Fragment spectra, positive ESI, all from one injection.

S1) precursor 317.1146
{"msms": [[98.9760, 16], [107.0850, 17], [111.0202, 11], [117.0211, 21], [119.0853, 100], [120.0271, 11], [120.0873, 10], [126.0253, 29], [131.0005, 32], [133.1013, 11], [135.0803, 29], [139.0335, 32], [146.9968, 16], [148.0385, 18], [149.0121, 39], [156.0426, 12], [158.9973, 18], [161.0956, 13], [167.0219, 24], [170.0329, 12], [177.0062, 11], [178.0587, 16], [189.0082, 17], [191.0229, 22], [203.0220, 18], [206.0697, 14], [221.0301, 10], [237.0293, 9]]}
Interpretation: Small ions: 135.0803 C9H11O+, 133.1013 C10H13+, 119.0853 C9H11+, 107.0850 C8H11+. No formula scored well. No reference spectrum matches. Retention 5.8 min.

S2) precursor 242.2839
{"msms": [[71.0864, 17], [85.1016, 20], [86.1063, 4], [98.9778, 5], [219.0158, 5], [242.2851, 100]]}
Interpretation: The ion is C16H36N+. Retention 6.6 min.

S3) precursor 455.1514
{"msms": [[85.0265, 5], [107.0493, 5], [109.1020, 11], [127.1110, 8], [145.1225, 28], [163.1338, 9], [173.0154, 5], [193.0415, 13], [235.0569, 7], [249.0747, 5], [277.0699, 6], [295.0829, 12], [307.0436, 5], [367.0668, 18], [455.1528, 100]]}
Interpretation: Small ions: 145.1225 C8H17O2+, 107.0493 C7H7O+. No formula scored well. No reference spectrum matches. Retention 1.4 min.

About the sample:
Organism or sample type: Malus domestica
MS platform: maXis
Sample: strain: Fuji; material: apple cider; method: maXis Impact HD, C18, positive; extract: ethanol-water (9:1)
Keywords: apple cider
Repository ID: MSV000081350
